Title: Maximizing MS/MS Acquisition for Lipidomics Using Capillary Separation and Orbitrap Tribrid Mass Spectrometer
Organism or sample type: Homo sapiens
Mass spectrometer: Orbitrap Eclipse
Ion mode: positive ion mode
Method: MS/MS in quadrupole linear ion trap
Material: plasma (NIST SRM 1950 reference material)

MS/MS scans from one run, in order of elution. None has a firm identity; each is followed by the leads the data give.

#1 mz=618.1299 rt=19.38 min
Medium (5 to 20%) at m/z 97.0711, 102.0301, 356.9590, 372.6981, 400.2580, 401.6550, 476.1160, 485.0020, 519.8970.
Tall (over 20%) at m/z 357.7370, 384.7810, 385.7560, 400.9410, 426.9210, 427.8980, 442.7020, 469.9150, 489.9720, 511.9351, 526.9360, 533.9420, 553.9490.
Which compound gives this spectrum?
Reads as inorganic or metal-containing ion. Confidence 0.65.

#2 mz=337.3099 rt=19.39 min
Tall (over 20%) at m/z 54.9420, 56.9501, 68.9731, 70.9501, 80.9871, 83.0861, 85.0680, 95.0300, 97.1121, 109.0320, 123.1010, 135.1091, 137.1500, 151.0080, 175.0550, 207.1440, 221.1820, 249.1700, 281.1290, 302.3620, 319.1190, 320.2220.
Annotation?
Tentative composition C22H41O2+.

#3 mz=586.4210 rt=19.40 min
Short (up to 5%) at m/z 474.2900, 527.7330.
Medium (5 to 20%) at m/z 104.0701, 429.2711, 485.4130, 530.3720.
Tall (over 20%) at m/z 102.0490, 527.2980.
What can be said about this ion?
Composition C30H62NNaO6P+; not identified further. Another ion of the same compound would help confirm this. Much of the strong signal is not assigned to this ion.

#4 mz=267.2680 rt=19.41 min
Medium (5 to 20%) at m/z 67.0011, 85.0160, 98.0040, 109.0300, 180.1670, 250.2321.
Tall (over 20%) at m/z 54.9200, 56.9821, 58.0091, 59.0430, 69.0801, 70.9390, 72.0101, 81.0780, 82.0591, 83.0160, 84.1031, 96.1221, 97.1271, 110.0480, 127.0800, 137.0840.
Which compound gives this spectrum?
Composition C18H35O+; not identified further. This scan alone may not settle the call. Much of the strong signal is not assigned to this ion.

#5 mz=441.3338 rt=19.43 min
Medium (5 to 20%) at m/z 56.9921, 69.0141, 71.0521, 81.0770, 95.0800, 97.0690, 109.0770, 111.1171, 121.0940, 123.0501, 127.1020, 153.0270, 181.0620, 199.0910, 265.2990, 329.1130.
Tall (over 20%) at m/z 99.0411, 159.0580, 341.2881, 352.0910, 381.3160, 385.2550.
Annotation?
Tentative composition C27H46NaO3+.

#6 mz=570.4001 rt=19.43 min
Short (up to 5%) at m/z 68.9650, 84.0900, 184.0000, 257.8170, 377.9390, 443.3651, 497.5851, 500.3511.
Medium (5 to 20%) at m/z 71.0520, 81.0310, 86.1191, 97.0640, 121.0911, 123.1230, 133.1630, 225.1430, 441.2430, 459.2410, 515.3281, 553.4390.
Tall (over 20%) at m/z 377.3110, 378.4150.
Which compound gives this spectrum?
Composition C31H56NO8+; not identified further. This scan alone may not settle the call. Much of the strong signal is not assigned to this ion.

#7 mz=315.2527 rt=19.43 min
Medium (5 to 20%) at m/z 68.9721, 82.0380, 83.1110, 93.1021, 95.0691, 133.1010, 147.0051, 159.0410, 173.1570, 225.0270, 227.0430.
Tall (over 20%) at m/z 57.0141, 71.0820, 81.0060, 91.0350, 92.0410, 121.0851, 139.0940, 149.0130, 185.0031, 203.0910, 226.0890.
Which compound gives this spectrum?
Tentative composition C18H35O4+. Much of the strong signal is not assigned to this ion.

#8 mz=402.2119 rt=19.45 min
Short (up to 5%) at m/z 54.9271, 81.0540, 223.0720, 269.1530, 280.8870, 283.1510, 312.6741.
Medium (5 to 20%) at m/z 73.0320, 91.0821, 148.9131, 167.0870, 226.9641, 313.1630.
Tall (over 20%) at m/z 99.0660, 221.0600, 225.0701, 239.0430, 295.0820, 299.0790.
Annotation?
Reads as siloxane background ion. This scan alone may not settle the call. Confidence 0.93.
